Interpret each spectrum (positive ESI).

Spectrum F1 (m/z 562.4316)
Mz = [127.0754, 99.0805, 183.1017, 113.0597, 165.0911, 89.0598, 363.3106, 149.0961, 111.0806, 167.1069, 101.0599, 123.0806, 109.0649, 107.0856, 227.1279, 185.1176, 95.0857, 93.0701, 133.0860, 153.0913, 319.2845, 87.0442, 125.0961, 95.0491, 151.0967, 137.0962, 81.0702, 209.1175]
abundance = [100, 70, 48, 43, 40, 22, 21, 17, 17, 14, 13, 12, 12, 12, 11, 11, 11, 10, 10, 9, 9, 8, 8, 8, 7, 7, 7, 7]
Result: Formula candidates: C30H60NO8+ (100% of fragment height). Assuming C30H60NO8+: main product ions: 363.3106 C20H43O5+, 319.2845 C18H39O4+, 227.1279 C12H19O4+, 209.1175 C12H17O3+, 185.1176 C10H17O3+, 183.1017 C10H15O3+, 167.1069 C10H15O2+, 165.0911 C10H13O2+, 153.0913 C9H13O2+, 151.0967 C6H15O4+, 149.0961 C10H13O+, 137.0962 C9H13O+, 127.0754 C7H11O2+, 125.0961 C8H13O+, 123.0806 C8H11O+, 113.0597 C6H9O2+, 111.0806 C7H11O+, 109.0649 C7H9O+, 107.0856 C8H11+, 101.0599 C5H9O2+, 99.0805 C6H11O+, 95.0857 C7H11+, 95.0491 C6H7O+, 93.0701 C7H9+, 87.0442 C4H7O2+, 81.0702 C6H9+. Retention 11.5 min.

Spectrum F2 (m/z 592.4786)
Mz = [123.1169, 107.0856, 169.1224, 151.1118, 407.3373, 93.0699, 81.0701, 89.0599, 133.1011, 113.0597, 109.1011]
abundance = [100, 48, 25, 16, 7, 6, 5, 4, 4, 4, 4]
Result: Ion formula probably C32H66NO8+. Retention 11.5 min.
Annotated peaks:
  m/z 81.0701 C6H9+
  m/z 93.0699 C7H9+
  m/z 107.0856 C8H11+
  m/z 123.1169 C9H15+
  m/z 133.1011 C10H13+
  m/z 151.1118 C10H15O+
  m/z 169.1224 C10H17O2+
  m/z 407.3373 C22H47O6+
Candidates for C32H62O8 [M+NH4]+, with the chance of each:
  0.14 1-(O-Glucopyranosyl)-3-keto-25R-hexacosanol, CC(O)CCCCCCCCCCCCCCCCCCCCCC(=O)CCOC1OC(CO)C(O)C(O)C1O
  0.03 CC(O)CCCCCCCCCCCCCCCCCCCCCCCC(=O)OC1OC(CO)C(O)C(O)C1O
  0.83 not listed

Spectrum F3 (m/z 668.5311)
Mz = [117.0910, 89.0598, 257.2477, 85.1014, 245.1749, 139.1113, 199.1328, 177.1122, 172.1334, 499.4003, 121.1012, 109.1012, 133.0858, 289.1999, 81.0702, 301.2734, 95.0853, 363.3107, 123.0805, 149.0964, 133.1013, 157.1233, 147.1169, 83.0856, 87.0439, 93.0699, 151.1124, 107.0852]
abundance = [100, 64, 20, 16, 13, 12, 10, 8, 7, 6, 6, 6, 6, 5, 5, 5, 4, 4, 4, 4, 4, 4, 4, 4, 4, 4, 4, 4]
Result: Ion formula probably C35H74NO10+. Retention 11.5 min.
Annotated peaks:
  m/z 81.0702 C6H9+
  m/z 85.1014 C6H13+
  m/z 95.0853 C7H11+
  m/z 109.1012 C8H13+
  m/z 117.0910 C6H13O2+
  m/z 121.1012 C9H13+
  m/z 123.0805 C8H11O+
  m/z 133.1013 C10H13+
  m/z 139.1113 C9H15O+
  m/z 149.0964 C10H13O+
  m/z 172.1334 C9H18NO2+
  m/z 199.1328 C11H19O3+
  m/z 245.1749 C13H25O4+
  m/z 257.2477 C16H33O2+
  m/z 289.1999 C15H29O5+
  m/z 301.2734 C18H37O3+
  m/z 363.3107 C20H43O5+

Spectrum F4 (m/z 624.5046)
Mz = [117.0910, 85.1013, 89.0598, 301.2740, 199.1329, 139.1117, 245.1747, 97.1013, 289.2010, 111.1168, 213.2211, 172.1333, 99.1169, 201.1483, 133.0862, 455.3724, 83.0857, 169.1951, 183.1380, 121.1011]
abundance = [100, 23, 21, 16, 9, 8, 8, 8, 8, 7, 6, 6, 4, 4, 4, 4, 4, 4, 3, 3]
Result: Ion formula probably C33H70NO9+. Another ion of the same compound would help confirm this. Retention 11.5 min.
Annotated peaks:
  m/z 85.1013 C6H13+
  m/z 97.1013 C7H13+
  m/z 99.1169 C7H15+
  m/z 111.1168 C8H15+
  m/z 117.0910 C6H13O2+
  m/z 139.1117 C9H15O+
  m/z 172.1333 C9H18NO2+
  m/z 199.1329 C11H19O3+
  m/z 201.1483 C11H21O3+
  m/z 213.2211 C14H29O+
  m/z 245.1747 C13H25O4+
  m/z 289.2010 C15H29O5+
  m/z 301.2740 C18H37O3+

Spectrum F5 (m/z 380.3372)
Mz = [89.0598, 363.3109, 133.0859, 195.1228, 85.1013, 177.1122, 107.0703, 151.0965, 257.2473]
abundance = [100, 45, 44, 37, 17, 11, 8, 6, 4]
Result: Likely 3,6,9,12-Tetraoxatetracosan-1-ol, CCCCCCCCCCCCOCCOCCOCCOCCO or a close isomer (C20H42O5, [M+NH4]+). Class: Organooxygen compounds. Retention 11.6 min.
Annotated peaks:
  m/z 85.1013 C6H13+
  m/z 107.0703 C4H11O3+
  m/z 151.0965 C6H15O4+
  m/z 195.1228 C8H19O5+
  m/z 363.3109 C20H43O5+
Candidates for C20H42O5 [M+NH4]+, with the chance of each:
  0.83 3,6,9,12-Tetraoxatetracosan-1-ol, CCCCCCCCCCCCOCCOCCOCCOCCO
  0.06 2-[2-[2-[2-(3-methylundecoxy)ethoxy]ethoxy]ethoxy]ethanol, CCCCCCCCC(C)CCOCCOCCOCCOCCO
  0.11 not listed

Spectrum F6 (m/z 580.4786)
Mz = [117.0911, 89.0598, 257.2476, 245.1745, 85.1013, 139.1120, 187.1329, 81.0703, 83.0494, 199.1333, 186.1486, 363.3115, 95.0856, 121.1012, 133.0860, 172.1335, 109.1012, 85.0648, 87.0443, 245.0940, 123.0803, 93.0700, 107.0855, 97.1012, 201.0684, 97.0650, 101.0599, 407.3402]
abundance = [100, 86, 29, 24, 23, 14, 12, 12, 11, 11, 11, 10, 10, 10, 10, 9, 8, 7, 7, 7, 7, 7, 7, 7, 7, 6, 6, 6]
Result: Ion formula probably C31H66NO8+. Retention 11.6 min.
Annotated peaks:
  m/z 81.0703 C6H9+
  m/z 83.0494 C5H7O+
  m/z 85.0648 C5H9O+
  m/z 85.1013 C6H13+
  m/z 87.0443 C4H7O2+
  m/z 93.0700 C7H9+
  m/z 95.0856 C7H11+
  m/z 97.0650 C6H9O+
  m/z 97.1012 C7H13+
  m/z 101.0599 C5H9O2+
  m/z 107.0855 C8H11+
  m/z 109.1012 C8H13+
  m/z 117.0911 C6H13O2+
  m/z 121.1012 C9H13+
  m/z 123.0803 C8H11O+
  m/z 139.1120 C9H15O+
  m/z 172.1335 C9H18NO2+
  m/z 186.1486 C10H20NO2+
  m/z 187.1329 C10H19O3+
  m/z 199.1333 C11H19O3+
  m/z 245.1745 C13H25O4+
  m/z 257.2476 C16H33O2+
  m/z 363.3115 C20H43O5+

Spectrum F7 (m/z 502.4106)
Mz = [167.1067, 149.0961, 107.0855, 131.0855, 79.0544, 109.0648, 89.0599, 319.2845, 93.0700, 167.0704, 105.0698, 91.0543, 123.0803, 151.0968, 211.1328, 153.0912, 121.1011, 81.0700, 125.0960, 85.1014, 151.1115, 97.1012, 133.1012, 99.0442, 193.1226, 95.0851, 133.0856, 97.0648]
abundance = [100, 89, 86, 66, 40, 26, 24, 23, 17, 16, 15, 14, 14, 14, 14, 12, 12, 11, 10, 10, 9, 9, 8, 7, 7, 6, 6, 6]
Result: The ion is C28H56NO6+. This scan alone may not settle the call. Retention 11.6 min.
Annotated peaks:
  m/z 79.0544 C6H7+
  m/z 81.0700 C6H9+
  m/z 85.1014 C6H13+
  m/z 91.0543 C7H7+
  m/z 93.0700 C7H9+
  m/z 95.0851 C7H11+
  m/z 97.0648 C6H9O+
  m/z 97.1012 C7H13+
  m/z 99.0442 C5H7O2+
  m/z 105.0698 C8H9+
  m/z 107.0855 C8H11+
  m/z 109.0648 C7H9O+
  m/z 121.1011 C9H13+
  m/z 123.0803 C8H11O+
  m/z 125.0960 C8H13O+
  m/z 131.0855 C10H11+
  m/z 133.1012 C10H13+
  m/z 149.0961 C10H13O+
  m/z 151.0968 C6H15O4+
  m/z 151.1115 C10H15O+
  m/z 153.0912 C9H13O2+
  m/z 167.0704 C9H11O3+
  m/z 167.1067 C10H15O2+
  m/z 193.1226 C12H17O2+
  m/z 211.1328 C12H19O3+
  m/z 319.2845 C18H39O4+

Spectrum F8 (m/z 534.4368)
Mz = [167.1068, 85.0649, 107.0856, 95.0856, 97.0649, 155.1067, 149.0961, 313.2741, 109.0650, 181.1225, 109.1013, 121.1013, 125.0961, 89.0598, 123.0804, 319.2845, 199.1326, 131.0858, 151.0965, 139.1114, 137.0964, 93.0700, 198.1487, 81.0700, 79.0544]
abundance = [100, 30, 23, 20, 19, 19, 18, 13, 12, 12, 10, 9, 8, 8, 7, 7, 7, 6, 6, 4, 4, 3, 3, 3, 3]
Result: Ion formula probably C29H60NO7+. Retention 11.6 min.
Annotated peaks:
  m/z 85.0649 C5H9O+
  m/z 95.0856 C7H11+
  m/z 97.0649 C6H9O+
  m/z 107.0856 C8H11+
  m/z 109.0650 C7H9O+
  m/z 109.1013 C8H13+
  m/z 121.1013 C9H13+
  m/z 123.0804 C8H11O+
  m/z 125.0961 C8H13O+
  m/z 131.0858 C10H11+
  m/z 139.1114 C9H15O+
  m/z 149.0961 C10H13O+
  m/z 151.0965 C6H15O4+
  m/z 155.1067 C9H15O2+
  m/z 167.1068 C10H15O2+
  m/z 181.1225 C11H17O2+
  m/z 199.1326 C11H19O3+
  m/z 313.2741 C19H37O3+
  m/z 319.2845 C18H39O4+

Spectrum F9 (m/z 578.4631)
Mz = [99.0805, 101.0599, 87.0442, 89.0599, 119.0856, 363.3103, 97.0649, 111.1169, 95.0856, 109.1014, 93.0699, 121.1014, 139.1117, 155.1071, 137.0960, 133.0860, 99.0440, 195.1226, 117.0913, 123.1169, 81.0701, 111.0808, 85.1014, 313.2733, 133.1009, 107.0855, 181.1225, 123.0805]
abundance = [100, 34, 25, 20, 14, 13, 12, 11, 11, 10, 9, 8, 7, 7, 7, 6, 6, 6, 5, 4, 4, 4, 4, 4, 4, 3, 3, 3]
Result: Ion formula probably C31H64NO8+. Retention 11.6 min.
Annotated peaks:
  m/z 81.0701 C6H9+
  m/z 87.0442 C4H7O2+
  m/z 93.0699 C7H9+
  m/z 95.0856 C7H11+
  m/z 97.0649 C6H9O+
  m/z 99.0440 C5H7O2+
  m/z 99.0805 C6H11O+
  m/z 101.0599 C5H9O2+
  m/z 109.1014 C8H13+
  m/z 111.1169 C8H15+
  m/z 117.0913 C6H13O2+
  m/z 119.0856 C9H11+
  m/z 121.1014 C9H13+
  m/z 123.1169 C9H15+
  m/z 137.0960 C9H13O+
  m/z 139.1117 C9H15O+
  m/z 155.1071 C9H15O2+
  m/z 195.1226 C8H19O5+
  m/z 363.3103 C20H43O5+

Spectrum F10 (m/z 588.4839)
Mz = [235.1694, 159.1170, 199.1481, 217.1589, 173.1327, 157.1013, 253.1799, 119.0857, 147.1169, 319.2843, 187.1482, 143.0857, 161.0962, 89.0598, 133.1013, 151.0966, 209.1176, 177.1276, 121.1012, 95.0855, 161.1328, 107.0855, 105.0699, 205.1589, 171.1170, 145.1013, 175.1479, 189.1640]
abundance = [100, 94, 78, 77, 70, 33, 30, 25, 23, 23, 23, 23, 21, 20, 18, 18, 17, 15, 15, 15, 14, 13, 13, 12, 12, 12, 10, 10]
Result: Formula candidates: C33H66NO7+ (100% of fragment height). Assuming C33H66NO7+: assigned ions: 319.2843 C18H39O4+, 253.1799 C15H25O3+, 235.1694 C15H23O2+, 217.1589 C15H21O+, 209.1176 C12H17O3+, 205.1589 C14H21O+, 199.1481 C15H19+, 189.1640 C14H21+, 187.1482 C14H19+, 177.1276 C12H17O+, 175.1479 C13H19+, 173.1327 C13H17+, 171.1170 C13H15+, 161.1328 C12H17+, 161.0962 C11H13O+, 159.1170 C12H15+, 157.1013 C12H13+, 151.0966 C6H15O4+, 147.1169 C11H15+, 145.1013 C11H13+, 143.0857 C11H11+, 133.1013 C10H13+, 121.1012 C9H13+, 119.0857 C9H11+, 107.0855 C8H11+, 105.0699 C8H9+, 95.0855 C7H11+. Retention 11.6 min.

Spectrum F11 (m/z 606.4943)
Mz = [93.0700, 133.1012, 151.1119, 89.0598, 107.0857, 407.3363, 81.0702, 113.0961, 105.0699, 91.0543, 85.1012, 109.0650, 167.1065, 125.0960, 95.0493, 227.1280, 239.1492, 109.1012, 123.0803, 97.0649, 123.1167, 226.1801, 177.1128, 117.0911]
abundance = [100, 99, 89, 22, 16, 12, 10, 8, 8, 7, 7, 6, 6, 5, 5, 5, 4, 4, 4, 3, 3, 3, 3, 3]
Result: Formula candidates: C33H68NO8+ (100% of fragment height). If right, neutral C33H64O8, [M+NH4]+. Assuming C33H68NO8+: fragments: 407.3363 C22H47O6+, 239.1492 C10H23O6+, 227.1280 C12H19O4+, 167.1065 C10H15O2+, 151.1119 C10H15O+, 133.1012 C10H13+, 125.0960 C8H13O+, 113.0961 C7H13O+, 109.1012 C8H13+, 109.0650 C7H9O+, 107.0857 C8H11+, 105.0699 C8H9+, 95.0493 C6H7O+, 93.0700 C7H9+, 91.0543 C7H7+, 85.1012 C6H13+, 81.0702 C6H9+. Retention 11.6 min.

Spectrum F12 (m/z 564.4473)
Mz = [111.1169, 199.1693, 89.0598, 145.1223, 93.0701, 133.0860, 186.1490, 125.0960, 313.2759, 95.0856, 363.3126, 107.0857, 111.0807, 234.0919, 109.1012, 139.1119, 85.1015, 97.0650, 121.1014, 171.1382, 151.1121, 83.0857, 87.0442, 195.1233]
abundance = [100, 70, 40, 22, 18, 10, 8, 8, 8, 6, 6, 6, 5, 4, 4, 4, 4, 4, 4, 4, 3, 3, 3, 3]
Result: Ion formula probably C30H62NO8+. Another ion of the same compound would help confirm this. Retention 11.6 min.
Annotated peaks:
  m/z 93.0701 C7H9+
  m/z 95.0856 C7H11+
  m/z 107.0857 C8H11+
  m/z 109.1012 C8H13+
  m/z 111.0807 C7H11O+
  m/z 111.1169 C8H15+
  m/z 125.0960 C8H13O+
  m/z 145.1223 C8H17O2+
  m/z 186.1490 C10H20NO2+
  m/z 199.1693 C12H23O2+

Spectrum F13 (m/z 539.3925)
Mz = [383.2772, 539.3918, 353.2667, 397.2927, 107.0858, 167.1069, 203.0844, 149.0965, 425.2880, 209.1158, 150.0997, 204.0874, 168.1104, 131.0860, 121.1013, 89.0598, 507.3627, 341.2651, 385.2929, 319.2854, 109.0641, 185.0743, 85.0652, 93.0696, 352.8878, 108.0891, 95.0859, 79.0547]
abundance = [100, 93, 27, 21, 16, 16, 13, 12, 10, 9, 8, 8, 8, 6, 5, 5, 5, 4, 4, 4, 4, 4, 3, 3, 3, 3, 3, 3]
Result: Low-mass fragments fit 149.0965 C10H13O+, 131.0860 C10H11+, 121.1013 C9H13+, 107.0858 C8H11+. Retention 11.7 min.

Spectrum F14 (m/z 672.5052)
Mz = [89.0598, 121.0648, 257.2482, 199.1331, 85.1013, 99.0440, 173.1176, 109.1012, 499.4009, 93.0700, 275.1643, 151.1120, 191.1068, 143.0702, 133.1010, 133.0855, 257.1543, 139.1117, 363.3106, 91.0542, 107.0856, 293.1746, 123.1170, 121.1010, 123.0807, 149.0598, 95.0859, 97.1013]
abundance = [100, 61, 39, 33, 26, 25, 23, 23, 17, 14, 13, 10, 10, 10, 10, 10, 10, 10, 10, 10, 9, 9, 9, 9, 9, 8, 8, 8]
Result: Ion formula probably C37H70NO9+. Retention 11.7 min.
Annotated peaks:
  m/z 85.1013 C6H13+
  m/z 91.0542 C7H7+
  m/z 93.0700 C7H9+
  m/z 95.0859 C7H11+
  m/z 97.1013 C7H13+
  m/z 99.0440 C5H7O2+
  m/z 107.0856 C8H11+
  m/z 109.1012 C8H13+
  m/z 121.0648 C8H9O+
  m/z 121.1010 C9H13+
  m/z 123.0807 C8H11O+
  m/z 123.1170 C9H15+
  m/z 133.1010 C10H13+
  m/z 139.1117 C9H15O+
  m/z 143.0702 C7H11O3+
  m/z 149.0598 C9H9O2+
  m/z 151.1120 C10H15O+
  m/z 173.1176 C9H17O3+
  m/z 191.1068 C12H15O2+
  m/z 199.1331 C11H19O3+
  m/z 257.1543 C17H21O2+
  m/z 257.2482 C16H33O2+
  m/z 275.1643 C17H23O3+
  m/z 293.1746 C17H25O4+
  m/z 363.3106 C20H43O5+
  m/z 499.4009 C29H55O6+

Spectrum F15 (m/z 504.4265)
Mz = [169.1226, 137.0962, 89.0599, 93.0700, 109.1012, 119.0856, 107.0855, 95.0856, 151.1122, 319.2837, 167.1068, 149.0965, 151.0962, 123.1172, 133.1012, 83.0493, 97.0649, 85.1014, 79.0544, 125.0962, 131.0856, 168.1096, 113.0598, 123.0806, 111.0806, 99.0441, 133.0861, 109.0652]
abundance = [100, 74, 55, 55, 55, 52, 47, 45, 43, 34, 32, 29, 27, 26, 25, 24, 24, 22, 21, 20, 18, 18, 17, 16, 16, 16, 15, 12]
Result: Ion formula probably C28H58NO6+. This scan alone may not settle the call. Retention 11.7 min.
Annotated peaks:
  m/z 79.0544 C6H7+
  m/z 83.0493 C5H7O+
  m/z 85.1014 C6H13+
  m/z 93.0700 C7H9+
  m/z 95.0856 C7H11+
  m/z 97.0649 C6H9O+
  m/z 99.0441 C5H7O2+
  m/z 107.0855 C8H11+
  m/z 109.0652 C7H9O+
  m/z 109.1012 C8H13+
  m/z 111.0806 C7H11O+
  m/z 113.0598 C6H9O2+
  m/z 119.0856 C9H11+
  m/z 123.0806 C8H11O+
  m/z 123.1172 C9H15+
  m/z 125.0962 C8H13O+
  m/z 131.0856 C10H11+
  m/z 133.1012 C10H13+
  m/z 137.0962 C9H13O+
  m/z 149.0965 C10H13O+
  m/z 151.0962 C6H15O4+
  m/z 151.1122 C10H15O+
  m/z 167.1068 C10H15O2+
  m/z 169.1226 C10H17O2+
  m/z 319.2837 C18H39O4+

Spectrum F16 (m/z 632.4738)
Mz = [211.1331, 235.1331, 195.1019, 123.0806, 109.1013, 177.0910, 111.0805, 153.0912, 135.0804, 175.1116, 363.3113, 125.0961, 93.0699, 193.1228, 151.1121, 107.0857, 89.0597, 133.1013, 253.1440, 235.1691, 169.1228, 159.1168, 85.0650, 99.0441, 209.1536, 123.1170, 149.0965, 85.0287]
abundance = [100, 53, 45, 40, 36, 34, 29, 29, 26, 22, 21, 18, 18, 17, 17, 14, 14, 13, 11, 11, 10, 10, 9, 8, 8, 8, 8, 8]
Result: Formula candidates: C34H66NO9+ (100% of fragment height). If right, neutral C34H62O9, [M+NH4]+. Assuming C34H66NO9+: main product ions: 363.3113 C20H43O5+, 253.1440 C14H21O4+, 235.1691 C15H23O2+, 235.1331 C14H19O3+, 211.1331 C12H19O3+, 209.1536 C13H21O2+, 195.1019 C11H15O3+, 193.1228 C12H17O2+, 177.0910 C11H13O2+, 175.1116 C12H15O+, 169.1228 C10H17O2+, 159.1168 C12H15+, 153.0912 C9H13O2+, 151.1121 C10H15O+, 149.0965 C10H13O+, 135.0804 C9H11O+, 133.1013 C10H13+, 125.0961 C8H13O+, 123.1170 C9H15+, 123.0806 C8H11O+, 111.0805 C7H11O+, 109.1013 C8H13+, 107.0857 C8H11+, 99.0441 C5H7O2+, 93.0699 C7H9+, 85.0650 C5H9O+, 85.0287 C4H5O2+. Retention 11.7 min.

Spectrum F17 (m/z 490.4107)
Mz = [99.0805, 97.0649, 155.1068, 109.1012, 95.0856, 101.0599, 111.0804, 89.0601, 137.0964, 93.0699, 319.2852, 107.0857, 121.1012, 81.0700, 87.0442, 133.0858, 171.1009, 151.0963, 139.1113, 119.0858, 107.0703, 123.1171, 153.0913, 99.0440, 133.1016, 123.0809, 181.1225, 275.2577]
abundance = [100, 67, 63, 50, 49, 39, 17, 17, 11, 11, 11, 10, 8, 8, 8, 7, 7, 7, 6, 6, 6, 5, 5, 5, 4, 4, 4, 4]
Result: Formula candidates: C27H56NO6+ (97% of fragment height). If right, neutral C27H52O6, [M+NH4]+. Assuming C27H56NO6+: peaks explained: 319.2852 C18H39O4+, 181.1225 C11H17O2+, 171.1009 C9H15O3+, 155.1068 C9H15O2+, 153.0913 C9H13O2+, 151.0963 C6H15O4+, 139.1113 C9H15O+, 137.0964 C9H13O+, 133.1016 C10H13+, 123.1171 C9H15+, 123.0809 C8H11O+, 121.1012 C9H13+, 119.0858 C9H11+, 111.0804 C7H11O+, 109.1012 C8H13+, 107.0857 C8H11+, 107.0703 C4H11O3+, 101.0599 C5H9O2+, 99.0805 C6H11O+, 99.0440 C5H7O2+, 97.0649 C6H9O+, 95.0856 C7H11+, 93.0699 C7H9+, 87.0442 C4H7O2+, 81.0700 C6H9+. Retention 11.7 min.

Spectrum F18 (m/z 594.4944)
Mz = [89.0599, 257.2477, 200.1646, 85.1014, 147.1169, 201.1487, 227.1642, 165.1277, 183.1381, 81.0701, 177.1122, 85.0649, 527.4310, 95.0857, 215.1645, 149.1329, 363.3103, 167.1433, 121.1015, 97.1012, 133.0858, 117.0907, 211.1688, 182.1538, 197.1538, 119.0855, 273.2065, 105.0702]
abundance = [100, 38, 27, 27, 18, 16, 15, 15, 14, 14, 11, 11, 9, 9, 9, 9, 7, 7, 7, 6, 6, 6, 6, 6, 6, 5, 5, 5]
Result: Ion formula probably C32H68NO8+. Retention 11.7 min.
Annotated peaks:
  m/z 81.0701 C6H9+
  m/z 85.0649 C5H9O+
  m/z 85.1014 C6H13+
  m/z 95.0857 C7H11+
  m/z 97.1012 C7H13+
  m/z 105.0702 C8H9+
  m/z 117.0907 C6H13O2+
  m/z 119.0855 C9H11+
  m/z 121.1015 C9H13+
  m/z 147.1169 C11H15+
  m/z 149.1329 C11H17+
  m/z 165.1277 C11H17O+
  m/z 167.1433 C11H19O+
  m/z 182.1538 C11H20NO+
  m/z 183.1381 C11H19O2+
  m/z 197.1538 C12H21O2+
  m/z 200.1646 C11H22NO2+
  m/z 201.1487 C11H21O3+
  m/z 211.1688 C13H23O2+
  m/z 215.1645 C12H23O3+
  m/z 227.1642 C13H23O3+
  m/z 257.2477 C16H33O2+
  m/z 273.2065 C15H29O4+
  m/z 363.3103 C20H43O5+
  m/z 527.4310 C31H59O6+

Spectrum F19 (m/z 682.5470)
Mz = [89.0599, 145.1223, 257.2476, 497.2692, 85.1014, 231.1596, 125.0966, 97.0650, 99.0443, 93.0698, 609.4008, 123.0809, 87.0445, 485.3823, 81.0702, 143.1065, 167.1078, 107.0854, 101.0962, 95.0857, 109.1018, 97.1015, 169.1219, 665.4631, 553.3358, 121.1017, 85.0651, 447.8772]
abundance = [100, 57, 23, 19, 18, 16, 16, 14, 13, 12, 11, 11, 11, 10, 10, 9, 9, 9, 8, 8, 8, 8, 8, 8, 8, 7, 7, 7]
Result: Low-mass fragments fit 145.1223 C8H17O2+, 143.1065 C8H15O2+, 125.0966 C8H13O+, 123.0809 C8H11O+, 121.1017 C9H13+, 109.1018 C8H13+, 107.0854 C8H11+, 101.0962 C6H13O+, 99.0443 C5H7O2+, 97.1015 C7H13+, 97.0650 C6H9O+, 95.0857 C7H11+, 93.0698 C7H9+, 89.0599 C4H9O2+, 87.0445 C4H7O2+, 85.1014 C6H13+, 85.0651 C5H9O+, 81.0702 C6H9+. Formula candidates: C36H76NO10+ (83% of fragment height). Retention 11.7 min.

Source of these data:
MS platform: Q Exactive
Run type: blank
Dataset: DOM - Patagonia Fjord
MassIVE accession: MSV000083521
